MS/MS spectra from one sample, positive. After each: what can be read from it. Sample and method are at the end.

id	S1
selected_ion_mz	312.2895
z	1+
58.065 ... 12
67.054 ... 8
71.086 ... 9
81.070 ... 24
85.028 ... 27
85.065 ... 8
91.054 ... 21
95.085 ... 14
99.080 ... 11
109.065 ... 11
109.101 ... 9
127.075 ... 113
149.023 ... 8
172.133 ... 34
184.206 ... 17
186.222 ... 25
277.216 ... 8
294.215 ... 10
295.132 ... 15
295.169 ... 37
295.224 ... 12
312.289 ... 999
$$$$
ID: Main product ions: 186.222 C12H28N+, 172.133 C9H18NO2+, 127.075 C7H11O2+, 85.028 C4H5O2+. Ion C19H38NO2+, likely [M]+ of C19H38NO2; structure open. RT 5.0 min.

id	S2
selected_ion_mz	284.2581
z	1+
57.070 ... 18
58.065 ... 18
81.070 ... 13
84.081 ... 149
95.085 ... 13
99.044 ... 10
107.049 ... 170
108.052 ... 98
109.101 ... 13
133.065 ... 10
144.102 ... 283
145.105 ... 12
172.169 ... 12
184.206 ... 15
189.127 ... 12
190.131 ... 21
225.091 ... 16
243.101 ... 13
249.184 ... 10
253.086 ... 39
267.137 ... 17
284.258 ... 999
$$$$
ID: Peaks explained: 184.206 C12H26N+, 144.102 C7H14NO2+, 107.049 C7H7O+, 84.081 C5H10N+, 58.065 C3H8N+, 57.070 C4H9+. Ion C17H34NO2+, likely [M]+ of C17H34NO2; structure open. RT 4.8 min.
Chance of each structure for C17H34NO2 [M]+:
- 49% decyl 1,1-dimethylpyrrolidin-1-ium-2-carboxylate, CCCCCCCCCCOC(=O)C1CCC[N+]1(C)C
- 51% none of these

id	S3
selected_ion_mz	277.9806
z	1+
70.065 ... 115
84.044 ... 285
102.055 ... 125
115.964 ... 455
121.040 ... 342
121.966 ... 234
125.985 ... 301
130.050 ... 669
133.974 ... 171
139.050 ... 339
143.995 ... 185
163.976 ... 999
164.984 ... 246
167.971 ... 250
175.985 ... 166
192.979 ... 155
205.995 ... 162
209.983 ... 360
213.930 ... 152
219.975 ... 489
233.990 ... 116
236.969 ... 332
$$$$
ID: Mass differences fit CO2 to 233.990. Low-mass fragments fit 70.065 C4H8N+. RT 0.4 min.

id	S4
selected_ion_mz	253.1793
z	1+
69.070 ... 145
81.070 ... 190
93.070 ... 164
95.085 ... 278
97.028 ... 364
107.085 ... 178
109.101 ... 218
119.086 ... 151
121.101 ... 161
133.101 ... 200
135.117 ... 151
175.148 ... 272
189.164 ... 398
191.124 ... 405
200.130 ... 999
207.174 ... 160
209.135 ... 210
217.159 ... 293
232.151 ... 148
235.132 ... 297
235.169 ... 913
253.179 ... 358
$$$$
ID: Mass differences fit H2O to 235.169, 2 H2O to 217.159, CH2O2 to 207.174, CH2O2 + H2O to 189.164. Ion C15H25O3+, likely [M+H]+ of C15H24O3; structure open. RT 5.1 min.

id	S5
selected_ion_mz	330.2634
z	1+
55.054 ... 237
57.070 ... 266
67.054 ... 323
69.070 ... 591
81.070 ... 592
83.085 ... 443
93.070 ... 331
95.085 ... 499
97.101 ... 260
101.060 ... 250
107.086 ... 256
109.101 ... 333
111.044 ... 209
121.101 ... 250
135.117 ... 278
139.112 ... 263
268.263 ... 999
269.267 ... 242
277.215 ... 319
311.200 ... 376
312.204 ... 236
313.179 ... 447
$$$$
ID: Ion formula probably C18H36NO4+. This ion alone may not settle the call. RT 5.8 min.

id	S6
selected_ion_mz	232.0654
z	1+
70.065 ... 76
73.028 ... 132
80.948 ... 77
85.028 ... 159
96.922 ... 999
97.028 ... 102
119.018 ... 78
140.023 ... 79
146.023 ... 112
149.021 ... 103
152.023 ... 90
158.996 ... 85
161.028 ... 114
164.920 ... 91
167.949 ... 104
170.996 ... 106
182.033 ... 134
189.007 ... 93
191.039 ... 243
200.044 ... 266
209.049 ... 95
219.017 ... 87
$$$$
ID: Low-mass fragments fit 97.028 C5H5O2+, 85.028 C4H5O2+, 73.028 C3H5O2+, 70.065 C4H8N+. RT 0.3 min.

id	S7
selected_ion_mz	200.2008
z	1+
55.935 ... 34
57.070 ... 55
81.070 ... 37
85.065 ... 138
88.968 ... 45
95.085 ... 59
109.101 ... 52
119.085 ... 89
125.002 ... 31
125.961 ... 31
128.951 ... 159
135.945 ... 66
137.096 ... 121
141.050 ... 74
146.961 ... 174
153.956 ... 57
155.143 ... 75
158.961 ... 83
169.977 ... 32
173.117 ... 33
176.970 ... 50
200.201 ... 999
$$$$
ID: Mass differences fit C2H7N to 155.143. Fragment formulas: 155.143 C10H19O+, 95.085 C7H11+, 85.065 C5H9O+, 57.070 C4H9+. Ion formula probably C12H26NO+. RT 3.2 min.

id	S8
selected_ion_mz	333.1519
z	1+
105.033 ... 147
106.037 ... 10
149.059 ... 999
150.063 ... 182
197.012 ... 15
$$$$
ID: Tentative formulas, best first: C13H26NaO8+ (score 0.11, explains 68%). RT 6.0 min.

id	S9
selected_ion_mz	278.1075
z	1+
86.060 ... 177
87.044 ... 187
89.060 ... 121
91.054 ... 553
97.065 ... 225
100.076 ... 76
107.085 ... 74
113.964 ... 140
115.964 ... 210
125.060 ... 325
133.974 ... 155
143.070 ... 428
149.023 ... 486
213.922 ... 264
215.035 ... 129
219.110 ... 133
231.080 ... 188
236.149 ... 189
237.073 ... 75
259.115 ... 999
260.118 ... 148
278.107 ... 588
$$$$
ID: Low-mass fragments fit 143.070 C7H11O3+, 107.085 C8H11+, 97.065 C6H9O+, 89.060 C4H9O2+. RT 0.8 min.

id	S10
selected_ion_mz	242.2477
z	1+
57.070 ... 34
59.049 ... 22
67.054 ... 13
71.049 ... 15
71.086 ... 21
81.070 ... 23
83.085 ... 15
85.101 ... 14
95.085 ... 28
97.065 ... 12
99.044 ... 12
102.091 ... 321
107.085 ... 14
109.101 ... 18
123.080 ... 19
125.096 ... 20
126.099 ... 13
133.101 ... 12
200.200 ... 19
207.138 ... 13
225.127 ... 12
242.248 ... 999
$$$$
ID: Fragment formulas: 102.091 C5H12NO+, 95.085 C7H11+, 57.070 C4H9+. Ion C15H32NO+, likely [M+H]+ of C15H31NO; structure open. RT 5.0 min.

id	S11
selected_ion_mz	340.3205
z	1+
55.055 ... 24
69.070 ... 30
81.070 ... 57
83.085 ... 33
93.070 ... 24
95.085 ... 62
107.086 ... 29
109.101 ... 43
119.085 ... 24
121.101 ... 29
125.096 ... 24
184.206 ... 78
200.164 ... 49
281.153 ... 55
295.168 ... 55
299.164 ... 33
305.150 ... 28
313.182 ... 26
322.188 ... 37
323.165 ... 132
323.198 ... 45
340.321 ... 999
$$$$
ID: Ion formula probably C21H42NO2+. This spectrum alone may not be enough to confirm it. RT 5.4 min.

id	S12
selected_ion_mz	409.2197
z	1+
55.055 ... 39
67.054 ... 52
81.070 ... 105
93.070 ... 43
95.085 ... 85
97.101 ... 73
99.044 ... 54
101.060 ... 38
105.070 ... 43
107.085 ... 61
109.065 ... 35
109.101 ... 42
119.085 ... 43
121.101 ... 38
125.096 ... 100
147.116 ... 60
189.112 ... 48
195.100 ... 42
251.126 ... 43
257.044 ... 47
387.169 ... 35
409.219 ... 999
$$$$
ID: Ion formula probably C20H34NaO7+. Possibly formed in the source. RT 5.3 min.

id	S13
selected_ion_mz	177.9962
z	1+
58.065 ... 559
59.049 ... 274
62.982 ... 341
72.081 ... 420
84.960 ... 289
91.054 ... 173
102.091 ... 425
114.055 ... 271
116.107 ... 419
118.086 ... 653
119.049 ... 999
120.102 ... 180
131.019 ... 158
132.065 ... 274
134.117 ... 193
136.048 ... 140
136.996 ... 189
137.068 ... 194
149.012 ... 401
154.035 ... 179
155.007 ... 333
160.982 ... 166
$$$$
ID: Unknown. RT 0.3 min.

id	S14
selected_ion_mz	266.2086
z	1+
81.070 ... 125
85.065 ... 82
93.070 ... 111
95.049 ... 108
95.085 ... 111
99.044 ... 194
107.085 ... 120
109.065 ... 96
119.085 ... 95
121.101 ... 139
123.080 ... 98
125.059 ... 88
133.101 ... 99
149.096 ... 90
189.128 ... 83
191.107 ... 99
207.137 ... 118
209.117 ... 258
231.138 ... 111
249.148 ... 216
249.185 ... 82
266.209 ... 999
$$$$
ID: Ion C14H29NNaO2+, likely [M+Na]+ of C14H29NO2; structure open. Class: Carboxylic acids and derivatives. This ion alone may not settle the call. RT 4.7 min.

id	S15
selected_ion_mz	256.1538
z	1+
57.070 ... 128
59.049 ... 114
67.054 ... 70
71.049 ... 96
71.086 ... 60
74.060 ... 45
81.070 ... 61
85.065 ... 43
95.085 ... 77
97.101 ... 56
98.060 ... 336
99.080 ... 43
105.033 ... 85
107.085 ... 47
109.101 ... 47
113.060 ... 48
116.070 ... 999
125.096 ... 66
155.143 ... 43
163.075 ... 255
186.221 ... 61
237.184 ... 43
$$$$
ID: Fragments: 163.075 C10H11O2+, 116.070 C5H10NO2+, 98.060 C5H8NO+, 71.049 C4H7O+, 59.049 C3H7O+, 57.070 C4H9+. Ion formula probably C13H22NO4+. RT 4.6 min.

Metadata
Source given for the study: built environment
Mass spectrometer: Q Exactive
Sample: setting: office building; material: metal surface swab; method: C18 positive ESI Q Exactive Plus; extract: 50% ethanol; surface location: water_fountain
Dataset: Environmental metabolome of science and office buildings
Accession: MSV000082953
